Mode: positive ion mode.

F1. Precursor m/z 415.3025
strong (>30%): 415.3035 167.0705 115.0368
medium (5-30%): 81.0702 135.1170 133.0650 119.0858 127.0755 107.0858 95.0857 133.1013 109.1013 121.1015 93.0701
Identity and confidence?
C21H44NaO6+; most likely C21H44O6 as [M+Na]+. No structure assigned. A better scan would help confirm this. Observed at 316 s.
Peak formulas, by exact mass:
  81.0702 C6H9+
  93.0701 C7H9+
  95.0857 C7H11+
  107.0858 C8H11+
  109.1013 C8H13+
  115.0368 C3H8NaO3+
  119.0858 C9H11+
  121.1015 C9H13+
  127.0755 C7H11O2+
  133.0650 C9H9O+
  133.1013 C10H13+
  135.1170 C10H15+
  415.3035 C21H44NaO6+ precursor

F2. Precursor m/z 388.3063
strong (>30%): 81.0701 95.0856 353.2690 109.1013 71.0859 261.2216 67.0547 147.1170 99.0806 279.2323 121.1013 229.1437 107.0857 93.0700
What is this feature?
C21H42NO5+; most likely C21H38O5 as [M+NH4]+. No structure assigned. Observed at 317 s.
Peak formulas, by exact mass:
  67.0547 C5H7+
  71.0859 C5H11+
  81.0701 C6H9+
  93.0700 C7H9+
  95.0856 C7H11+
  99.0806 C6H11O+
  107.0857 C8H11+
  109.1013 C8H13+
  121.1013 C9H13+
  147.1170 C11H15+
  229.1437 C12H21O4+
  261.2216 C18H29O+
  279.2323 C18H31O2+
  353.2690 C21H37O4+

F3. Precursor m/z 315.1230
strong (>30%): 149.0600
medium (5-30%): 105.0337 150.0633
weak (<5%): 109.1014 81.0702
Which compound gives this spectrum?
Likely Diethylene glycol dibenzoate, O=C(OCCOCCOC(=O)c1ccccc1)c1ccccc1 (C18H18O5, [M+H]+). Observed at 317 s.
Peak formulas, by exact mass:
  105.0337 C7H5O+ benzoyl
  149.0600 C9H9O2+
Ranked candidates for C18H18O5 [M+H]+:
  Diethylene glycol dibenzoate, O=C(OCCOCCOC(=O)c1ccccc1)c1ccccc1 (0.84)
  other (0.16)

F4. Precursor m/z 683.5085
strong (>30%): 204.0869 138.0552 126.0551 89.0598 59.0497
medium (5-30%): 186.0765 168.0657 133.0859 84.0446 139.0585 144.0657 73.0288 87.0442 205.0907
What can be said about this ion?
Best ion formula, uncertain: C37H72NaO9+. This ion alone may not settle the call. Some main peaks are unassigned, so the spectrum may be mixed. Observed at 318 s.

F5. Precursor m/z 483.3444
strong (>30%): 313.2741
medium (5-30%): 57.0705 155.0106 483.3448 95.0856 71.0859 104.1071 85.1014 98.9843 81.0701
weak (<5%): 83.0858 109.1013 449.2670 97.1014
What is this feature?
Best ion formula, uncertain: C29H48NaO4+. This ion alone may not settle the call. Observed at 318 s.
Peak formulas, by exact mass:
  57.0705 C4H9+
  71.0859 C5H11+
  81.0701 C6H9+
  83.0858 C6H11+
  85.1014 C6H13+
  95.0856 C7H11+
  109.1013 C8H13+
  313.2741 C19H37O3+
  483.3448 C29H48NaO4+ precursor

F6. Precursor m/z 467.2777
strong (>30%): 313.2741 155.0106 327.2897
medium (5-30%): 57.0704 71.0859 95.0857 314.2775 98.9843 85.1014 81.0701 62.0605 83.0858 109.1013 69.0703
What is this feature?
Best ion formula, uncertain: C22H44O8P+. Observed at 318 s.
Peak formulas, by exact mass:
  57.0704 C4H9+
  69.0703 C5H9+
  71.0859 C5H11+
  81.0701 C6H9+
  83.0858 C6H11+
  85.1014 C6H13+
  95.0857 C7H11+
  98.9843 H4O4P+
  109.1013 C8H13+
  155.0106 C3H8O5P+
  313.2741 C19H37O3+
  327.2897 C20H39O3+

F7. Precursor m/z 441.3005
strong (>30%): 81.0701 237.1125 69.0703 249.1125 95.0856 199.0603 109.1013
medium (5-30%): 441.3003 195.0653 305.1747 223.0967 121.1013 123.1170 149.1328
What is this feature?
C28H41O4+; most likely C28H40O4 as [M+H]+. No structure assigned. Observed at 319 s.
Peak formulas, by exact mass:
  69.0703 C5H9+
  81.0701 C6H9+
  95.0856 C7H11+
  109.1013 C8H13+
  121.1013 C9H13+
  123.1170 C9H15+
  149.1328 C11H17+
  195.0653 C10H11O4+
  223.0967 C12H15O4+
  237.1125 C13H17O4+
  249.1125 C14H17O4+
  305.1747 C18H25O4+
  441.3003 C28H41O4+ precursor
Ranked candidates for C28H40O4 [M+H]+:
  CC(C)=CCCC(C)=CCC1(CC=C(C)C)C(=O)C(CC=C(C)C)=C(O)C(C(=O)O)=C1C (0.05)
  CC(=O)C1=C(O)C2(CC=C(C)C)CC(CC=C(C)C)C(C)(C)C(CC=C(C)C)(C1=O)C2=O (0.04)
  CC(C)=CCC(=O)C1=C(O)C2(C)CC(CC=C(C)C)C(C)(C)C(CC=C(C)C)(C1=O)C2=O (0.04)
  CC(=O)c1c(O)cc(OCC=C(C)CCC=C(C)C)c(CC=C(C)CCC=C(C)C)c1O (0.03)
  other (0.84)

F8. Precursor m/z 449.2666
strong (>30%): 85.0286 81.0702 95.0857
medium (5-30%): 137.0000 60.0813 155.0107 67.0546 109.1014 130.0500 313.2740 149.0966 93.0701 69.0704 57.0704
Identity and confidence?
Best ion formula, uncertain: C22H42O7P+. This ion alone may not settle the call. Observed at 320 s.
Peak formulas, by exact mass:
  57.0704 C4H9+
  67.0546 C5H7+
  69.0704 C5H9+
  81.0702 C6H9+
  85.0286 C4H5O2+
  93.0701 C7H9+
  95.0857 C7H11+
  109.1014 C8H13+
  137.0000 C3H6O4P+
  149.0966 C10H13O+
  155.0107 C3H8O5P+
  313.2740 C19H37O3+

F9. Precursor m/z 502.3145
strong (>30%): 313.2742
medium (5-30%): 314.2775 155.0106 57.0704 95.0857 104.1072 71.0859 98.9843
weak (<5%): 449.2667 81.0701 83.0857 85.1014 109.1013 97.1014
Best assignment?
Likely the lipid LPG 16:0 (C22H45O9P, [M+NH4]+). Observed at 320 s.
Peak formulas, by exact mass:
  57.0704 C4H9+
  71.0859 C5H11+
  81.0701 C6H9+
  83.0857 C6H11+
  85.1014 C6H13+
  95.0857 C7H11+
  98.9843 H4O4P+
  155.0106 C3H8O5P+
  313.2742 C19H37O3+
  449.2667 C22H42O7P+

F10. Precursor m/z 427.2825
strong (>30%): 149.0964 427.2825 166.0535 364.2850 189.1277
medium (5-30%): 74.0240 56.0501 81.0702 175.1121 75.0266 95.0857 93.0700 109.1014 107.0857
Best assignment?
C25H40NaO4+; most likely C25H40O4 as [M+Na]+. No structure assigned. A better scan would help confirm this. Observed at 321 s.
Peak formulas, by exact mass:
  81.0702 C6H9+
  93.0700 C7H9+
  95.0857 C7H11+
  107.0857 C8H11+
  109.1014 C8H13+
  149.0964 C10H13O+
  175.1121 C12H15O+
  189.1277 C13H17O+
  427.2825 C25H40NaO4+ precursor

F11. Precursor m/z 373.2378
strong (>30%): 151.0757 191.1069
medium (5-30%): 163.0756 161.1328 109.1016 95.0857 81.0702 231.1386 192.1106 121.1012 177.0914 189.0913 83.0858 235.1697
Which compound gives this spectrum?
C23H33O4+; most likely C23H32O4 as [M+H]+. No structure assigned. Observed at 322 s.
Peak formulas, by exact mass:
  81.0702 C6H9+
  83.0858 C6H11+
  95.0857 C7H11+
  109.1016 C8H13+
  121.1012 C9H13+
  151.0757 C9H11O2+
  161.1328 C12H17+
  163.0756 C10H11O2+
  177.0914 C11H13O2+
  189.0913 C12H13O2+
  191.1069 C12H15O2+
  231.1386 C15H19O2+
  235.1697 C15H23O2+
Ranked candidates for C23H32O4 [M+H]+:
  9'-carboxy-gamma-tocotrienol, CC(=CCCC1(C)CCc2cc(O)c(C)c(C)c2O1)CCC=C(C)C(=O)O (0.18)
  COc1cc(C)c2c(c1)CCC(C)(CCC=C(C)CC=CC(C)C(=O)O)O2 (0.11)
  COC(=O)C(C)=CCCC(C)=CCCC1(C)CCc2cc(O)cc(C)c2O1 (0.04)
  other (0.67)

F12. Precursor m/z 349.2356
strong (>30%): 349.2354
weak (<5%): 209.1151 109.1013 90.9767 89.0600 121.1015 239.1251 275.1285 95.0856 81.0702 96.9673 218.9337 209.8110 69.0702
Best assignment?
Best ion formula, uncertain: C19H34NaO4+. A better scan would help confirm this. Observed at 322 s.
Peak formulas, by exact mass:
  69.0702 C5H9+
  81.0702 C6H9+
  95.0856 C7H11+
  109.1013 C8H13+
  121.1015 C9H13+
  209.1151 C10H18NaO3+
  239.1251 C11H20NaO4+
  349.2354 C19H34NaO4+ precursor

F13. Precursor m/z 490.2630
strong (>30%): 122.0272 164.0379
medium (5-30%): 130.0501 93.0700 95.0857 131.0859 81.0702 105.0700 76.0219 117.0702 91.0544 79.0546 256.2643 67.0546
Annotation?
Ranked ion formulas (unconfirmed): C27H40NO5S+, score 0.85. Assuming C27H40NO5S+: fragment formulas: 256.2643 C16H34NO+, 164.0379 C5H10NO3S+, 131.0859 C10H11+, 130.0501 C5H8NO3+, 122.0272 C3H8NO2S+, 117.0702 C9H9+, 105.0700 C8H9+, 95.0857 C7H11+, 93.0700 C7H9+, 91.0544 C7H7+, 81.0702 C6H9+, 79.0546 C6H7+, 76.0219 C2H6NS+, 67.0546 C5H7+. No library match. Observed at 323 s.

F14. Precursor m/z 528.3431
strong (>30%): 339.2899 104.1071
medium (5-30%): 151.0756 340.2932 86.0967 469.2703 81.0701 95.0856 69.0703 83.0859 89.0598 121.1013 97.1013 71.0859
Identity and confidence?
Likely the lipid LPC O-18:2 (C26H52NO6P, [M+Na]+). Observed at 323 s.
Peak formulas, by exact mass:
  69.0703 C5H9+
  71.0859 C5H11+
  81.0701 C6H9+
  83.0859 C6H11+
  86.0967 C5H12N+
  95.0856 C7H11+
  97.1013 C7H13+
  104.1071 C5H14NO+
  121.1013 C9H13+
  151.0756 C9H11O2+
  339.2899 C21H39O3+
  469.2703 C23H43NaO6P+

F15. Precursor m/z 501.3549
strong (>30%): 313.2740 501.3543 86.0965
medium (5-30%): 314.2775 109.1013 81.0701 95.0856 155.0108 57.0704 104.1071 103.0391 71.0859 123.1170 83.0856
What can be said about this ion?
By mass alone: 123.1170 C9H15+, 109.1013 C8H13+, 104.1071 C5H14NO+, 103.0391 C4H7O3+, 95.0856 C7H11+, 86.0965 C5H12N+, 83.0856 C6H11+, 81.0701 C6H9+, 71.0859 C5H11+, 57.0704 C4H9+. Ranked ion formulas (unconfirmed): C26H49N2O7+, score 0.13. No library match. Observed at 323 s.

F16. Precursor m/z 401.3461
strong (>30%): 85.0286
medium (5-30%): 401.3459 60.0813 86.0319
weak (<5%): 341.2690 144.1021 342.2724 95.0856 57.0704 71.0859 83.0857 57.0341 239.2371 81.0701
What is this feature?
Best ion formula, uncertain: C23H46NO4+. What was isolated is the M+1 isotope of that ion. Observed at 324 s.

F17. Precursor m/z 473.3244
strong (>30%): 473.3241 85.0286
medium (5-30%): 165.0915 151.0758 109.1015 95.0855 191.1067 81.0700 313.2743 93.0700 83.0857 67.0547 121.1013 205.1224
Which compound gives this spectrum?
By mass alone: 165.0915 C10H13O2+, 151.0758 C9H11O2+, 121.1013 C9H13+, 109.1015 C8H13+, 95.0855 C7H11+, 93.0700 C7H9+, 85.0286 C4H5O2+, 83.0857 C6H11+, 81.0700 C6H9+, 67.0547 C5H7+. Formula: undetermined. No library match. Observed at 324 s.

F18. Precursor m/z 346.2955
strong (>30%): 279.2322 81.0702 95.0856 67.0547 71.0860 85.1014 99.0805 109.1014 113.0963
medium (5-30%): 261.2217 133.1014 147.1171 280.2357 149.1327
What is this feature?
Tentatively the lipid FA 19:1;O2 (C19H36O4, [M+NH4]+). Observed at 324 s.
Peak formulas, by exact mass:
  67.0547 C5H7+
  71.0860 C5H11+
  81.0702 C6H9+
  85.1014 C6H13+
  95.0856 C7H11+
  99.0805 C6H11O+
  109.1014 C8H13+
  113.0963 C7H13O+
  133.1014 C10H13+
  147.1171 C11H15+
  149.1327 C11H17+
  261.2217 C18H29O+
  279.2322 C18H31O2+

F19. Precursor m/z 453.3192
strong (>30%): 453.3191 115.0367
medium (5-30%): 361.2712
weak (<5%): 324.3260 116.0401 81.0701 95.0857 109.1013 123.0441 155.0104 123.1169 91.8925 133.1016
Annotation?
C24H46NaO6+; most likely C24H46O6 as [M+Na]+. No structure assigned. Observed at 325 s.
Peak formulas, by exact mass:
  115.0367 C3H8NaO3+
  361.2712 C21H38NaO3+
  453.3191 C24H46NaO6+ precursor

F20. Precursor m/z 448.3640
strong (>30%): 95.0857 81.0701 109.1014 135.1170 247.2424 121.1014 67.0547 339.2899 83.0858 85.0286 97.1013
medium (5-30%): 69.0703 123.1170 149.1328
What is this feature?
Best ion formula, uncertain: C24H50NO6+. Observed at 325 s.
Peak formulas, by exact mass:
  67.0547 C5H7+
  69.0703 C5H9+
  81.0701 C6H9+
  83.0858 C6H11+
  85.0286 C4H5O2+
  95.0857 C7H11+
  97.1013 C7H13+
  109.1014 C8H13+
  121.1014 C9H13+
  123.1170 C9H15+
  135.1170 C10H15+
  149.1328 C11H17+
  339.2899 C21H39O3+

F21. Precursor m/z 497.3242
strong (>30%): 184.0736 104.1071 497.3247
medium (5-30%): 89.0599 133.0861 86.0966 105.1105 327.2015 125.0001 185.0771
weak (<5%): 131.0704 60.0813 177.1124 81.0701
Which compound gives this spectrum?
By mass alone: 133.0861 C6H13O3+, 104.1071 C5H14NO+, 89.0599 C4H9O2+, 86.0966 C5H12N+. Formula: undetermined. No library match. Observed at 327 s.

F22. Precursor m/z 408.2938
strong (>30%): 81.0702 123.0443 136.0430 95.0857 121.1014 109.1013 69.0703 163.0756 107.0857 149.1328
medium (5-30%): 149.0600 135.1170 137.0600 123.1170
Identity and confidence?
C24H42NO2S+; most likely C24H41NO2S as [M+H]+. No structure assigned. Likely class: Prenol lipids. A better scan would help confirm this. Observed at 327 s.
Peak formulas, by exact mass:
  69.0703 C5H9+
  81.0702 C6H9+
  95.0857 C7H11+
  107.0857 C8H11+
  109.1013 C8H13+
  121.1014 C9H13+
  123.0443 C7H7O2+
  123.1170 C9H15+
  135.1170 C10H15+
  136.0430 C4H10NO2S+
  137.0600 C8H9O2+
  149.0600 C9H9O2+
  149.1328 C11H17+
  163.0756 C10H11O2+
Ranked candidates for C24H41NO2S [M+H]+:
  COC(=O)C(N)CSCC=C(C)CCC=C(C)CCC=C(C)CCC=C(C)C (0.34)
  COC(=O)C(CS)NCC=C(C)CCC=C(C)CCC=C(C)CCC=C(C)C (0.04)
  COC(=O)C(N)CSC(C=C(C)CCC=C(C)C)CC=C(C)CCC=C(C)C (0.03)
  other (0.59)

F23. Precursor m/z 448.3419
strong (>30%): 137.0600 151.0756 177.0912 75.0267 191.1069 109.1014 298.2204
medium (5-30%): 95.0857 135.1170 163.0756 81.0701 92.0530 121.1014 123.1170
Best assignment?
Best ion formula, uncertain: C27H46NO4+. Observed at 328 s.
Peak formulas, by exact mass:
  81.0701 C6H9+
  95.0857 C7H11+
  109.1014 C8H13+
  121.1014 C9H13+
  123.1170 C9H15+
  135.1170 C10H15+
  137.0600 C8H9O2+
  151.0756 C9H11O2+
  163.0756 C10H11O2+
  177.0912 C11H13O2+
  191.1069 C12H15O2+
Ranked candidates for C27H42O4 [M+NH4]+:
  CC(=CCCC1(C)CCc2cc(O)cc(C)c2O1)CCC=C(C)CCC(O)C(C)(C)O (in silico) (0.09)
  CC(C)=CCCC(C)(O)C(O)CCC(C)=CCCC1(C)CCc2cc(O)cc(C)c2O1 (0.04)
  Plastoquinone 1, CC(=CCCC(C)=CCc1cc(O)cc(C)c1O)CCC=C(C)CCC(O)C(C)(C)O (0.03)
  other (0.84)

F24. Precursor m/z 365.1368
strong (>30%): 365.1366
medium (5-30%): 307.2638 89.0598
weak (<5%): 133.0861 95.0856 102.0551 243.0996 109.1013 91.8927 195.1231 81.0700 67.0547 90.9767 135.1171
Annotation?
Best ion formula, uncertain: C20H22NaO5+. Observed at 328 s.
Peak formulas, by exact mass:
  67.0547 C5H7+
  81.0700 C6H9+
  95.0856 C7H11+
  109.1013 C8H13+
  135.1171 C10H15+
  243.0996 C13H16NaO3+
  365.1366 C20H22NaO5+ precursor

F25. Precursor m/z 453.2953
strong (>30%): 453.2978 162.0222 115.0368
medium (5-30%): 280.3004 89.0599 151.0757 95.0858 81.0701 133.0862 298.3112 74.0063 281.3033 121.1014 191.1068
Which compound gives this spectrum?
By mass alone: 151.0757 C9H11O2+, 133.0862 C6H13O3+, 121.1014 C9H13+, 95.0858 C7H11+, 89.0599 C4H9O2+, 81.0701 C6H9+. Formula: undetermined. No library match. Observed at 329 s.

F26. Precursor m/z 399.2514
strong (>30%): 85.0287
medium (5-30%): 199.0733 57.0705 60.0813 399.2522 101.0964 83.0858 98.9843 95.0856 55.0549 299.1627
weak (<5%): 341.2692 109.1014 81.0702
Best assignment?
Likely Tri(butoxyethyl)phosphate, CCCCOCCOP(=O)(OCCOCCCC)OCCOCCCC (C18H39O7P, [M+H]+). Likely class: Organic phosphoric acids and derivatives. Observed at 329 s.
Peak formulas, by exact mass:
  55.0549 C4H7+
  57.0705 C4H9+
  81.0702 C6H9+
  83.0858 C6H11+
  85.0287 C4H5O2+
  95.0856 C7H11+
  98.9843 H4O4P+
  101.0964 C6H13O+
  109.1014 C8H13+
  199.0733 C6H16O5P+
  299.1627 C12H28O6P+
  399.2522 C18H40O7P+ precursor
Ranked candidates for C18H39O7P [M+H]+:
  Tri(butoxyethyl)phosphate, CCCCOCCOP(=O)(OCCOCCCC)OCCOCCCC (0.90)
  other (0.10)

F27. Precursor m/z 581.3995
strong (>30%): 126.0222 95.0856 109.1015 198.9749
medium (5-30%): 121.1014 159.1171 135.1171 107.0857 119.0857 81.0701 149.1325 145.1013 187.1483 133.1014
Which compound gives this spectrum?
Best ion formula, uncertain: C32H57N2O5S+. Observed at 331 s.
Peak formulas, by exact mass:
  81.0701 C6H9+
  95.0856 C7H11+
  107.0857 C8H11+
  109.1015 C8H13+
  119.0857 C9H11+
  121.1014 C9H13+
  126.0222 C2H8NO3S+
  133.1014 C10H13+
  135.1171 C10H15+
  145.1013 C11H13+
  149.1325 C11H17+
  159.1171 C12H15+
  187.1483 C14H19+

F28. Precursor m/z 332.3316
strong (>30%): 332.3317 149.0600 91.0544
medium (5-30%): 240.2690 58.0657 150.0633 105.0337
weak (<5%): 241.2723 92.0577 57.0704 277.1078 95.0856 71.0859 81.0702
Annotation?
Ion formula C23H42N+; adduct and structure open. Likely class: Benzene and substituted derivatives. Observed at 332 s.
Peak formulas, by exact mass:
  58.0657 C3H8N+
  91.0544 C7H7+
  240.2690 C16H34N+
  332.3317 C23H42N+ precursor

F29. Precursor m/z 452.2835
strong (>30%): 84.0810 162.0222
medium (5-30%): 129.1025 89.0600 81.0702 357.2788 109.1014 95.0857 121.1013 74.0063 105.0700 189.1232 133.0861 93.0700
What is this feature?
By mass alone: 133.0861 C6H13O3+, 129.1025 C6H13N2O+, 121.1013 C9H13+, 109.1014 C8H13+, 105.0700 C8H9+, 95.0857 C7H11+, 93.0700 C7H9+, 89.0600 C4H9O2+, 84.0810 C5H10N+, 81.0702 C6H9+. Formula: undetermined. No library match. Observed at 332 s.

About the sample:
Organism: Mus musculus
MS platform: Q Exactive
Method: C18 positive mode DDA Q Exactive
Material: feces
Data set: Maternal Infant Mouse Antibiotics
